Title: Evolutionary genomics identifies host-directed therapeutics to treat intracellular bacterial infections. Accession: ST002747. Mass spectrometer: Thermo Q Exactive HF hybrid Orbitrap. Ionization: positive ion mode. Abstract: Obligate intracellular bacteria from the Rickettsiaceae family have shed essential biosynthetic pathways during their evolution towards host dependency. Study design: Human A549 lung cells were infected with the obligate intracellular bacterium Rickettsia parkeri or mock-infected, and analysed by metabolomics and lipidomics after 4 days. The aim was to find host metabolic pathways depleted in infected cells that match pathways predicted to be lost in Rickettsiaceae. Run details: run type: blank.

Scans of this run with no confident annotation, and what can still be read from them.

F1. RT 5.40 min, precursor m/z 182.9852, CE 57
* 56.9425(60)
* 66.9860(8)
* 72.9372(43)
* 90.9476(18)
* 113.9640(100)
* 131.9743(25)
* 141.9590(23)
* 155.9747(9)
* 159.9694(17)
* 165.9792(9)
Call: Likely inorganic or metal-containing ion. (p = 0.80)

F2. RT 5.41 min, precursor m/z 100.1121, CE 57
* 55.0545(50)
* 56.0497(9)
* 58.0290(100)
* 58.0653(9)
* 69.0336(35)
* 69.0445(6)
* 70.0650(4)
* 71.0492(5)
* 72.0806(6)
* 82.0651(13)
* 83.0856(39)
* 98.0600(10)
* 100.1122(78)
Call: The ion is C6H14N+. The spectrum may be mixed.

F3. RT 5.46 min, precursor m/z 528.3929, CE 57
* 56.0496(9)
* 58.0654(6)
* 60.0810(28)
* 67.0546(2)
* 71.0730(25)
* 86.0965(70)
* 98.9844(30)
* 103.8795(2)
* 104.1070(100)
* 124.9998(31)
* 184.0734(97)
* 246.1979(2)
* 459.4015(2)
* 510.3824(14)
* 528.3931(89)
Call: Mass differences fit H2O to 510.3824. By mass alone: 104.1070 C5H14NO+, 86.0965 C5H12N+, 60.0810 C3H10N+, 58.0654 C3H8N+, 56.0496 C3H6N+. Possible markers: 104.1070 (choline). No confident formula. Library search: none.

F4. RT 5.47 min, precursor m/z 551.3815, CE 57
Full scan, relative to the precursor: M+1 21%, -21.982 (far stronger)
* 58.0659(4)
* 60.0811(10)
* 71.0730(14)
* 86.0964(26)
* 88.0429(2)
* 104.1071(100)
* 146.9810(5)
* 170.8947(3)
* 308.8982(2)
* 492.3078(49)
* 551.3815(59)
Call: Mass differences fit C3H9N to 492.3078. By mass alone: 104.1071 C5H14NO+, 86.0964 C5H12N+, 60.0811 C3H10N+. Possible markers: 104.1071 (choline), 86.0964 (leucine or isoleucine immonium). Candidate ion formulas, none certain: C32H52N2NaO4+ 0.16. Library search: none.

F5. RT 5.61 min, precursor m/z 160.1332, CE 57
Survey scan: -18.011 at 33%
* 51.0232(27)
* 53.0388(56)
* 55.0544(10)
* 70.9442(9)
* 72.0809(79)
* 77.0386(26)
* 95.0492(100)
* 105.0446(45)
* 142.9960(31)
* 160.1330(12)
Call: The ion is C8H18NO2+. (p = 0.98).
Fragment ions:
  m/z 51.0232 C4H3+
  m/z 53.0388 C4H5+
  m/z 55.0544 C4H7+
  m/z 72.0809 C4H10N+
  m/z 77.0386 C6H5+
  m/z 160.1330 C8H18NO2+ (precursor)

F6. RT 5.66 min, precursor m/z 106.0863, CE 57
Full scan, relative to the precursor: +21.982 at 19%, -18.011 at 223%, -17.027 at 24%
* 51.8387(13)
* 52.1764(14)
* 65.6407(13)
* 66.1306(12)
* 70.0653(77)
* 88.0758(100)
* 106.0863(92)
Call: Likely Diethanolamine, OCCNCCO or a close isomer (C4H11NO2, [M+H]+). (p = 0.84).
Ranked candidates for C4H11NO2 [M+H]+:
  Diethanolamine, OCCNCCO 0.48
  other 0.52
Fragment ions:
  m/z 70.0653 C4H8N+
  m/z 88.0758 C4H10NO+
  m/z 106.0863 C4H12NO2+ (precursor)

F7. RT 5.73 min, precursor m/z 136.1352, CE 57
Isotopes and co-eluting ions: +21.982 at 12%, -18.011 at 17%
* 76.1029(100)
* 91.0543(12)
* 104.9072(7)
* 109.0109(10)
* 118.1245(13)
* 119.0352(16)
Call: Mass differences fit H2O to 118.1245. No confident formula. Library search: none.

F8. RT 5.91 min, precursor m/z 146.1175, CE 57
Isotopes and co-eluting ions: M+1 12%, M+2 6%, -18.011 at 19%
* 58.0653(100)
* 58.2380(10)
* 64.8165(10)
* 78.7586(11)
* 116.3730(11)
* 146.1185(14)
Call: The ion is C7H16NO2+. This scan alone may not settle the call. (p = 0.96).
Fragment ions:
  m/z 58.0653 C3H8N+
  m/z 146.1185 C7H16NO2+ (precursor)

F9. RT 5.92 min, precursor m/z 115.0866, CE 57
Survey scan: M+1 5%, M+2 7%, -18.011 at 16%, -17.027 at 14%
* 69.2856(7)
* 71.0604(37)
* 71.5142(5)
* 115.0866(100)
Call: The ion is C5H11N2O+. This ion alone may not settle the call. (p = 0.92).
Fragment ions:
  m/z 71.0604 C3H7N2+
  m/z 115.0866 C5H11N2O+ (precursor)

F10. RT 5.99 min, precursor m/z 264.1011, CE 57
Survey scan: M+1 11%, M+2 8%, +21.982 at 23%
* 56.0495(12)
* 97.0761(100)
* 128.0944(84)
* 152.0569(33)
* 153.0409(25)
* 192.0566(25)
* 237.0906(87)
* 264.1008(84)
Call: Mass differences fit HCN to 237.0906. Candidate ion formulas, none certain: C9H18N3O4S+ 0.83. Top candidate: [M+H]+ of C9H17N3O4S. Assuming C9H18N3O4S+: fragments: 237.0906 C8H17N2O4S+, 97.0761 C5H9N2+, 56.0495 C3H6N+. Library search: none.

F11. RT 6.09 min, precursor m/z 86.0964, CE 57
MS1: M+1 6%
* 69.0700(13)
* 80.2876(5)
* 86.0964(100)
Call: The ion is C5H12N+. This scan alone may not settle the call. (p = 0.98).
Fragment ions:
  m/z 69.0700 C5H9+
  m/z 86.0964 C5H12N+ (precursor)

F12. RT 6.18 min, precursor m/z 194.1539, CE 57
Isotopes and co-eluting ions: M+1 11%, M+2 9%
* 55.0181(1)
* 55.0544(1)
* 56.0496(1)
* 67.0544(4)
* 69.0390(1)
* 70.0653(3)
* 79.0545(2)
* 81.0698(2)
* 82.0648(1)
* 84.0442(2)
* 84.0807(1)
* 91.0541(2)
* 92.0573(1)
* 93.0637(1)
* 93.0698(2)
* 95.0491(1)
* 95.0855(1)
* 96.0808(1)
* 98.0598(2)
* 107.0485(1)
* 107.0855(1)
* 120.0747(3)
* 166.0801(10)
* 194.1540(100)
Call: Ion C12H20NO+, likely [M+H]+ of C12H19NO; structure open. (p = 0.81).
Ranked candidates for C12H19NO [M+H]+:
  1-azatricyclo[7.3.1.05,13]tridecan-2-one, O=C1CCC2CCCC3CCCN1C32 0.15
  4-methyl-9-azatricyclo[7.3.0.03,5]dodecan-8-one, CC1C2CCC(=O)N3CCCC3CC12 0.06
  C=CCC1CCCC(=O)N2CCCC12 0.05
  other 0.74
Fragment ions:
  m/z 55.0181 C3H3O+
  m/z 55.0544 C4H7+
  m/z 56.0496 C3H6N+
  m/z 67.0544 C5H7+
  m/z 70.0653 C4H8N+
  m/z 79.0545 C6H7+
  m/z 81.0698 C6H9+
  m/z 82.0648 C5H8N+
  m/z 84.0442 C4H6NO+
  m/z 84.0807 C5H10N+
  m/z 91.0541 C7H7+
  m/z 93.0698 C7H9+
  m/z 95.0491 C6H7O+
  m/z 95.0855 C7H11+
  m/z 96.0808 C6H10N+
  m/z 98.0598 C5H8NO+
  m/z 107.0485 C7H7O+
  m/z 107.0855 C8H11+
  m/z 194.1540 C12H20NO+ (precursor)

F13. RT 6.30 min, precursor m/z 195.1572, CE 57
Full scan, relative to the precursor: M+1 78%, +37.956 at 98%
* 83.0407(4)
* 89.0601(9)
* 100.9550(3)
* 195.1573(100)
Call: The ion is C12H20NO+. What was isolated is the M+1 isotope of that ion.

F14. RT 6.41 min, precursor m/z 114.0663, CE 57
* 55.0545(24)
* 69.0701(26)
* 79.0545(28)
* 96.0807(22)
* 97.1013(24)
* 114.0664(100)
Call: Ion formula probably C4H8N3O+. The spectrum may be mixed.

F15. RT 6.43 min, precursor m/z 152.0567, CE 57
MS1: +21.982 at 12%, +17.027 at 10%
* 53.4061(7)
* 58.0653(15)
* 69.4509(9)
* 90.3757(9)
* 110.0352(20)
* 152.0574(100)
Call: The ion is C5H6N5O+. This scan alone may not settle the call.

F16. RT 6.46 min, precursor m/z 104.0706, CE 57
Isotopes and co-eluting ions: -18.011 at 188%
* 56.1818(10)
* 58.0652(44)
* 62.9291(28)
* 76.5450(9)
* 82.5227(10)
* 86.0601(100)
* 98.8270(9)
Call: Ion C4H10NO2+, likely [M+H]+ of C4H9NO2; structure open. (p = 0.84).
Ranked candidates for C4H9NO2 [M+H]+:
  3-aminoisobutanoic acid, CC(CN)C(=O)O 0.26
  Planothiocin A, CC(O)C(N)C=O 0.06
  3-amino-2-hydroxybutanal, CC(N)C(O)C=O 0.04
  other 0.64
Fragment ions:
  m/z 58.0652 C3H8N+
  m/z 86.0601 C4H8NO+
